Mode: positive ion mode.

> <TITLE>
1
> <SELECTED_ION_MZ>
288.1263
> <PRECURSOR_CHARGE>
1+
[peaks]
mass=62.9405, height=50
mass=90.9771, height=395
mass=95.0861, height=224 = C7H11+
mass=110.8404, height=49
mass=125.0976, height=63
mass=191.0250, height=64
mass=201.0943, height=114 = C10H17O2S+ loss of C3H5NO2
mass=220.9359, height=99
mass=228.1057, height=82 = C11H18NO2S+ loss of C2H4O2
mass=242.1212, height=999 = C12H20NO2S+ loss of CH2O2
mass=288.1266, height=430 = C13H22NO4S+ (precursor)
Result: Ion formula probably C13H22NO4S+. Observed at 3.1 min.

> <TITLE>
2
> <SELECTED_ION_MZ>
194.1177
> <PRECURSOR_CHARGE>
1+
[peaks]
mass=58.0657, height=160 = C3H8N+
mass=71.9523, height=88
mass=107.0493, height=34 = C7H7O+ loss of C4H9NO
mass=111.9684, height=54
mass=112.9786, height=42
mass=129.9795, height=29
mass=130.9890, height=67
mass=135.0443, height=599 = C8H7O2+ loss of C3H9N
mass=138.1283, height=28 = C9H16N+ loss of C2O2
mass=166.1229, height=39 = C10H16NO+ loss of CO
mass=194.1179, height=999 = C11H16NO2+ (precursor)
Result: Likely formula C11H16NO2 ([M]+, ion C11H16NO2+). Observed at 3.1 min.
Chance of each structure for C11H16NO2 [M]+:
  (4-carboxyphenyl)methyl-trimethylazanium, C[N+](C)(C)Cc1ccc(C(=O)O)cc1, p=0.48
  (3-carboxyphenyl)methyl-trimethylazanium, C[N+](C)(C)Cc1cccc(C(=O)O)c1, p=0.03
  not listed, p=0.49

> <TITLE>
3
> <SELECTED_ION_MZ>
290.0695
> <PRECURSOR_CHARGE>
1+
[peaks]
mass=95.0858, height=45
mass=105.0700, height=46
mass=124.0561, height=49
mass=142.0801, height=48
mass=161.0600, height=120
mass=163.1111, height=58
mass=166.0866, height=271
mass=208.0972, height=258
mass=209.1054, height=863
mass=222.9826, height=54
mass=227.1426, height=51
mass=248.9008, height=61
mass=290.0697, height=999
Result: Formula candidates: C11H16NO6S+, score 0.74. If right, neutral C11H15NO6S, [M+H]+. If C11H16NO6S+: main product ions: 208.0972 C11H14NO3+, 166.0866 C9H12NO2+, 161.0600 C10H9O2+, 105.0700 C8H9+, 95.0858 C7H11+. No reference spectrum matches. Observed at 3.2 min.

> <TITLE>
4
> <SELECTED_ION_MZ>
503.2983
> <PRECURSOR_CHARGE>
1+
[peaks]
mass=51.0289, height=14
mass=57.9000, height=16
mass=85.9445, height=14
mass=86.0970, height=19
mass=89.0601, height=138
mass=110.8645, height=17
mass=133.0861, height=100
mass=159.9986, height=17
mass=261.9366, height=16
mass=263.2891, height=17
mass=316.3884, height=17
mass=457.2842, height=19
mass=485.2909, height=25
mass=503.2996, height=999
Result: By mass alone: 133.0861 C6H13O3+, 89.0601 C4H9O2+, 86.0970 C5H12N+. Often a marker: 133.0861 (polyethylene glycol unit), 89.0601 (polyethylene glycol unit); isomers are possible. No confident formula. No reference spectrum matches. Observed at 3.2 min.

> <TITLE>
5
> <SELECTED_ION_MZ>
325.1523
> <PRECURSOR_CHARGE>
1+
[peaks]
mass=146.0577, height=215 = C7H9NNaO+
mass=202.0841, height=999 = C10H13NNaO2+
mass=203.0877, height=34
mass=325.1548, height=115 = C17H22N2NaO3+ (precursor)
Result: Likely formula C17H22N2O3 ([M+Na]+, ion C17H22N2NaO3+). Observed at 3.2 min.

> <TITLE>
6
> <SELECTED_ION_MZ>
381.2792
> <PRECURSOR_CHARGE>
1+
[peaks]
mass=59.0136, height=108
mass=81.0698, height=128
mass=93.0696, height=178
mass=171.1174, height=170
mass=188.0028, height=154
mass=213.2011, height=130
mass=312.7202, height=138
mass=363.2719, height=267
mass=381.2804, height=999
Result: Ion formula probably C26H37O2+. A better scan would help confirm this. Observed at 3.2 min.

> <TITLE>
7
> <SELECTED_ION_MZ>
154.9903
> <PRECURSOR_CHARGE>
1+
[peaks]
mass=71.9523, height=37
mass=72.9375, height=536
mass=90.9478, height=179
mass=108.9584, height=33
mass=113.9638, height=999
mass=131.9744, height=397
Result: Reads as inorganic or metal-containing ion. Observed at 3.2 min.

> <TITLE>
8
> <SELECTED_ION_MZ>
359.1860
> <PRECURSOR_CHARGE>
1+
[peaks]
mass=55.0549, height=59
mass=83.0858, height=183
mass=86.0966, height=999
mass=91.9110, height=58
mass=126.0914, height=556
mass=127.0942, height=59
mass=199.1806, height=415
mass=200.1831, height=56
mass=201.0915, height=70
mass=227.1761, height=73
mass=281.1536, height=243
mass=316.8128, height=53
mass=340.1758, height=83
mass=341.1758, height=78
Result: By mass alone: 126.0914 C7H12NO+, 86.0966 C5H12N+, 83.0858 C6H11+, 55.0549 C4H7+. Often a marker: 86.0966 (leucine or isoleucine immonium); isomers are possible. No confident formula. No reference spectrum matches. Observed at 3.2 min.

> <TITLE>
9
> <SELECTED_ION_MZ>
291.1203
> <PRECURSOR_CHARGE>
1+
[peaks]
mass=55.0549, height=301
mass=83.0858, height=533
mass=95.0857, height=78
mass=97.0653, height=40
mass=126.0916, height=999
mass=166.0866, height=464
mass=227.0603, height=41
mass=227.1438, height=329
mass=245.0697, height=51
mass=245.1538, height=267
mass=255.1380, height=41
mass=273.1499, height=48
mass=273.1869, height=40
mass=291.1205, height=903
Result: Ion formula probably C14H20NaO5+. The call may need more than this one scan. Some main peaks are unassigned, so the spectrum may be mixed. Observed at 3.3 min.

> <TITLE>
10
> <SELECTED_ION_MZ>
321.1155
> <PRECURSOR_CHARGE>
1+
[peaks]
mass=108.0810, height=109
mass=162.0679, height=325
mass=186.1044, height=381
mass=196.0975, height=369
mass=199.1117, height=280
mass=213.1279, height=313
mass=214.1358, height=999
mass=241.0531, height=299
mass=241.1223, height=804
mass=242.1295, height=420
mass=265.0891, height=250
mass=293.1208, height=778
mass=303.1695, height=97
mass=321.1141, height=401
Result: Losses from the precursor: CO to 293.1208. Formula candidates: C17H21O4S+, score 0.54. If right, neutral C17H20O4S, [M+H]+. If C17H21O4S+: fragment formulas: 293.1208 C16H21O3S+, 265.0891 C14H17O3S+, 241.1223 C16H17O2+, 241.0531 C11H13O4S+, 213.1279 C15H17O+, 199.1117 C14H15O+. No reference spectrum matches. Observed at 3.3 min.

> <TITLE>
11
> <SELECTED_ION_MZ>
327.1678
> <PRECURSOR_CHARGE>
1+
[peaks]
mass=148.0733, height=366 = C7H11NNaO+
mass=184.0733, height=61 = C10H11NNaO+
mass=202.0841, height=999 = C10H13NNaO2+
mass=203.0877, height=65
mass=308.1853, height=51
mass=327.1685, height=109 = C17H24N2NaO3+ (precursor)
Result: Ion formula probably C17H24N2NaO3+. Observed at 3.3 min.

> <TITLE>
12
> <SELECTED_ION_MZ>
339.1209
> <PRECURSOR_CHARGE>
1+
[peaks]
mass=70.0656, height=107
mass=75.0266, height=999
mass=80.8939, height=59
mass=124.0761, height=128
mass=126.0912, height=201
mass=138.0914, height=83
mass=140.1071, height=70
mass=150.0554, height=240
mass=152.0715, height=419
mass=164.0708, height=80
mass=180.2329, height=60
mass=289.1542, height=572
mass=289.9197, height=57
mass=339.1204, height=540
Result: By mass alone: 152.0715 C8H10NO2+, 140.1071 C8H14NO+, 138.0914 C8H12NO+, 124.0761 C7H10NO+, 70.0656 C4H8N+. No confident formula. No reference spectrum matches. Observed at 3.3 min.

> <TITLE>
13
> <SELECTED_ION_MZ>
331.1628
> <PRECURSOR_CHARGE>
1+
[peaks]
mass=81.0704, height=51 = C6H9+
mass=91.9130, height=48
mass=93.0704, height=59 = C7H9+
mass=107.0857, height=59 = C8H11+
mass=119.0859, height=57 = C9H11+
mass=145.1007, height=72 = C11H13+
mass=159.1487, height=49 = C8H19N2O+
mass=169.1014, height=46 = C13H13+
mass=171.1162, height=58 = C13H15+
mass=206.0790, height=168 = C9H13NNaO3+
mass=250.2142, height=50
mass=267.1753, height=69
mass=285.1857, height=84
mass=331.1626, height=999 = C16H24N2NaO4+ (precursor)
Result: Ion formula probably C16H24N2NaO4+. Observed at 3.3 min.
Chance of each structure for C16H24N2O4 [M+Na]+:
  1-cyclohexyl-3-(3,4,5-trimethoxyphenyl)urea, COc1cc(NC(=O)NC2CCCCC2)cc(OC)c1OC, p=0.16
  not listed, p=0.84

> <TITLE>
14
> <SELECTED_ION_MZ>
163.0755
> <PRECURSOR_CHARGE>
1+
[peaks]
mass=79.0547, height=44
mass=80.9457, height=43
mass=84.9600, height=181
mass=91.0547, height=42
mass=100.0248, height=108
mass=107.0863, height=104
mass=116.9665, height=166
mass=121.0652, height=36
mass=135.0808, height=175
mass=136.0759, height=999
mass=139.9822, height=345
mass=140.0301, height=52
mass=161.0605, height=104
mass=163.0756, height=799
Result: Ion formula probably C10H11O2+. Some main peaks are unassigned, so the spectrum may be mixed. Observed at 3.3 min.

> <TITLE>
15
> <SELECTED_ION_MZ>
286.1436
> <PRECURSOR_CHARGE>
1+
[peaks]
mass=93.0703, height=73 = C7H9+
mass=95.0853, height=87 = C7H11+
mass=107.0493, height=323 = C7H7O+ hydroxybenzyl
mass=121.0647, height=999 = C8H9O+ (piece *CCc1ccc(O)cc1)
mass=133.1017, height=78 = C10H13+
mass=138.0914, height=151 = C8H12NO+ (piece *NCCc1ccc(O)cc1)
mass=225.8644, height=93
mass=241.1953, height=138
mass=286.1455, height=103 = C17H20NO3+ (precursor)
Result: Likely 3-(4-hydroxyphenyl)-N-[2-(4-hydroxyphenyl)ethyl]propanamide, O=C(CCc1ccc(O)cc1)NCCc1ccc(O)cc1 (C17H19NO3, [M+H]+). Class: Phenols. Observed at 3.3 min.
Chance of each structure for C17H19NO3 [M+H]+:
  3-(4-hydroxyphenyl)-N-[2-(4-hydroxyphenyl)ethyl]propanamide, O=C(CCc1ccc(O)cc1)NCCc1ccc(O)cc1, p=0.71
  not listed, p=0.29

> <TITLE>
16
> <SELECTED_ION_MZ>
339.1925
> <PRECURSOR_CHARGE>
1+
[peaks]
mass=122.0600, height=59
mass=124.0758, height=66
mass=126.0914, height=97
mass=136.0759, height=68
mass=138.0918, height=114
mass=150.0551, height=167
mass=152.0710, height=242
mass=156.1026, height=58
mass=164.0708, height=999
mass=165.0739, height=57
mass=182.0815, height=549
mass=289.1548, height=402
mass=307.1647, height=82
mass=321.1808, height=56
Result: The ion is C20H28NaO3+. This ion alone may not settle the call. Some main peaks are unassigned, so the spectrum may be mixed. Observed at 3.3 min.

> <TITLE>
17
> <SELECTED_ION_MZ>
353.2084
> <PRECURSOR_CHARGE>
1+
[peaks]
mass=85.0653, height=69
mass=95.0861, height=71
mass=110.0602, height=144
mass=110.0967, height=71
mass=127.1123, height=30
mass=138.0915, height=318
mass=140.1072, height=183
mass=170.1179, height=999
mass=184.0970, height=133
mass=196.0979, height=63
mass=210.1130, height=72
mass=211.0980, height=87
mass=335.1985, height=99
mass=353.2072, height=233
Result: By mass alone: 170.1179 C9H16NO2+, 140.1072 C8H14NO+, 138.0915 C8H12NO+, 110.0967 C7H12N+, 110.0602 C6H8NO+, 95.0861 C7H11+, 85.0653 C5H9O+. Formula candidates: C18H29N2O5+, score 0.16. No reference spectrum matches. Observed at 3.3 min.

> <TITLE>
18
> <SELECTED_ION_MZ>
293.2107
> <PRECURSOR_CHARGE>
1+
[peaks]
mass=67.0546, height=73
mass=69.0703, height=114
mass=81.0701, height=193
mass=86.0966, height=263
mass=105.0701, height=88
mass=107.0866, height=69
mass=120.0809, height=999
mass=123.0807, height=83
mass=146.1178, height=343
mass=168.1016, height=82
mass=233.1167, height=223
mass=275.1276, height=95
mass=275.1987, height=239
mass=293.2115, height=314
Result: By mass alone: 123.0807 C8H11O+, 105.0701 C8H9+, 86.0966 C5H12N+, 81.0701 C6H9+, 69.0703 C5H9+, 67.0546 C5H7+. Often a marker: 86.0966 (leucine or isoleucine immonium); isomers are possible. No confident formula. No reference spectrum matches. Observed at 3.3 min.

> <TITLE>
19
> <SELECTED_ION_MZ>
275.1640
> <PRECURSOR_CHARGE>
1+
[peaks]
mass=81.0703, height=62 = C6H9+
mass=95.0859, height=49 = C7H11+
mass=97.0653, height=54 = C6H9O+
mass=105.0700, height=169 = C8H9+
mass=133.1014, height=83 = C10H13+
mass=145.1020, height=51 = C11H13+
mass=147.0805, height=75 = C10H11O+
mass=147.1169, height=154 = C11H15+
mass=159.1181, height=42
mass=169.1013, height=41 = C13H13+
mass=171.1169, height=76 = C13H15+
mass=205.8094, height=40
mass=229.1588, height=206 = C16H21O+ loss of CH2O2
mass=275.1648, height=999 = C17H23O3+ (precursor)
Result: Tentatively CC12CCCC3(OC1=O)C2CC=C1CC(=O)CCC13C or a related isomer (C17H22O3, [M+H]+). Observed at 3.4 min.
Chance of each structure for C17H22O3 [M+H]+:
  CC12CCCC3(OC1=O)C2CC=C1CC(=O)CCC13C, p=0.41
  CC12CCC(=O)C=C1CCC1C2=CCCC1(C)C(=O)O, p=0.07
  CC1(C(=O)O)CCCC2(C)C3=CC(=O)CCC3=CCC12, p=0.06
  CC12CCC3C4COC(=O)C=C4CCC3C1CCC2=O, p=0.03
  not listed, p=0.43

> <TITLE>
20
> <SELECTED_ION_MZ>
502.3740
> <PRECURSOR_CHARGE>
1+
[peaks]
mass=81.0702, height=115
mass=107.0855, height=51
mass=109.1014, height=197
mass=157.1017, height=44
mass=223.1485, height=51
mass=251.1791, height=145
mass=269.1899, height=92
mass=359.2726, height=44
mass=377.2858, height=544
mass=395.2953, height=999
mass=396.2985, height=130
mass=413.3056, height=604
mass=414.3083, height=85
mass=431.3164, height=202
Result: Likely formula C27H48O7 ([M+NH4]+, ion C27H52NO7+). Some main peaks are unassigned, so the spectrum may be mixed. Observed at 3.4 min.

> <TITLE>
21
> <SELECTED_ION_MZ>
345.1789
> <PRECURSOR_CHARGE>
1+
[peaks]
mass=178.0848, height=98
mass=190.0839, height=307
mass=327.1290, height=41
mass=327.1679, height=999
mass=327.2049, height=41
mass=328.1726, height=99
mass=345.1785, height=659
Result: Losses from the precursor: H2O to 327.1679. Formula candidates: C17H26N2NaO4+, score 0.40. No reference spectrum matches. Observed at 3.4 min.

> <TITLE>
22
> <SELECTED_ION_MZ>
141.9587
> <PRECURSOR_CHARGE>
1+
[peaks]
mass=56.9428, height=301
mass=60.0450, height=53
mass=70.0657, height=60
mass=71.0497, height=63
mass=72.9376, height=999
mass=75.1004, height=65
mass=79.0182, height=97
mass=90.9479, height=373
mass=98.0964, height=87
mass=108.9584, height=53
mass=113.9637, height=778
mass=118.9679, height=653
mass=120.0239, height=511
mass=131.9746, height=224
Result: Reads as inorganic or metal-containing ion. Observed at 3.4 min.

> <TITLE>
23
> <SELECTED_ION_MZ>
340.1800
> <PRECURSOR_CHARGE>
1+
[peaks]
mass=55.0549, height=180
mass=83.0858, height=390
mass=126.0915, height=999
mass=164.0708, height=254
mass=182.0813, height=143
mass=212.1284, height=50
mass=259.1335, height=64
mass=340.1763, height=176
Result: By mass alone: 126.0915 C7H12NO+, 83.0858 C6H11+, 55.0549 C4H7+. No confident formula. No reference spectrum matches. Observed at 3.4 min.

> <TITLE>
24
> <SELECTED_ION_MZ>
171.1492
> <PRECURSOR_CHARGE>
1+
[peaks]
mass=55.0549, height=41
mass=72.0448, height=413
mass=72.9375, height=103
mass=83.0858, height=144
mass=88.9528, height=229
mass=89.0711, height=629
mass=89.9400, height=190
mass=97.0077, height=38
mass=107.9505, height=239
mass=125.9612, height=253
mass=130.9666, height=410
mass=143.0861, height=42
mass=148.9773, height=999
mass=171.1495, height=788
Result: Ion formula probably C9H19N2O+. Some main peaks are unassigned, so the spectrum may be mixed. Observed at 3.4 min.

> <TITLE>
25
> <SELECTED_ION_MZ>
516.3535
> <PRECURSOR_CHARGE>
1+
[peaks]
mass=113.0965, height=53 = C7H13O+
mass=157.1021, height=96 = C12H13+
mass=159.1174, height=54 = C12H15+
mass=251.1809, height=143 = C19H23+
mass=269.1904, height=44 = C19H25O+
mass=363.2690, height=149
mass=381.2793, height=187 = C26H37O2+
mass=409.2740, height=663
mass=410.2804, height=47
mass=427.2847, height=999 = C27H39O4+ loss of H11NO4
mass=427.3373, height=41
mass=428.2899, height=159
mass=445.2956, height=339 = C27H41O5+ loss of H9NO3
mass=446.3017, height=42
Result: Likely formula C27H46O8 ([M+NH4]+, ion C27H50NO8+). Observed at 3.5 min.

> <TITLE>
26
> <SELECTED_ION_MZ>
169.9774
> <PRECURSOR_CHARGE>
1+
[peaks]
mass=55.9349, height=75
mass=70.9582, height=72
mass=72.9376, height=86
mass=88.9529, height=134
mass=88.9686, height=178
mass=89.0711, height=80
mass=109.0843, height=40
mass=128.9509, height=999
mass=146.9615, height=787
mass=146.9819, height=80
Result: Reads as inorganic or metal-containing ion. Observed at 3.5 min.

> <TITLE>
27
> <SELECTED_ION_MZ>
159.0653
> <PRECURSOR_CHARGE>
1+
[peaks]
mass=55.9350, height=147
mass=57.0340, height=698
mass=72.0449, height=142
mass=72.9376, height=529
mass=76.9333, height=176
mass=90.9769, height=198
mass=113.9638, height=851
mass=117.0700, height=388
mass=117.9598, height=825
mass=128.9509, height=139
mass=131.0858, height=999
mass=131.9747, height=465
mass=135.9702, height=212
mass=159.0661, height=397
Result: Ion formula probably C7H11O4+. A better scan would help confirm this. Observed at 3.5 min.

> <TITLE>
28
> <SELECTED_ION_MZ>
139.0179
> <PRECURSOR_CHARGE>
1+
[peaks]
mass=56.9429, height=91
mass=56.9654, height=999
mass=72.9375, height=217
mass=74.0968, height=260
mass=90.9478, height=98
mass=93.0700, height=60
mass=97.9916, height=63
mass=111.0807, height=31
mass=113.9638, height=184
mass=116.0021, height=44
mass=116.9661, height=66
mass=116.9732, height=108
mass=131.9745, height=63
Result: Reads as inorganic or metal-containing ion. Observed at 3.5 min.

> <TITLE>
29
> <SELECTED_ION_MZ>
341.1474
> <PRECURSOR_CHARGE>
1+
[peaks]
mass=55.0548, height=107 = C4H7+
mass=55.0726, height=43
mass=79.0553, height=58 = C6H7+
mass=83.0858, height=385 = C6H11+
mass=95.0855, height=50 = C7H11+
mass=123.0808, height=52 = C8H11O+
mass=126.0915, height=999 = C7H12NO+
mass=127.0949, height=46
mass=138.9132, height=44
mass=212.1290, height=90 = C11H18NO3+
mass=217.0719, height=475 = C10H12NNaO3+•
mass=225.8445, height=54
mass=280.1925, height=78
mass=341.1475, height=790 = C17H22N2NaO4+ (precursor)
Result: Ion formula probably C17H22N2NaO4+. A better scan would help confirm this. Observed at 3.5 min.

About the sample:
Species: Rattus norvegicus
Acquired on: Q Exactive
Preparation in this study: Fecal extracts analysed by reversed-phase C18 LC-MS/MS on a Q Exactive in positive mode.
Treatment: prebiotic diet
Material: feces
Setting: chronic disruption of rhythms
Study: ONR Primary - Rat - fecal
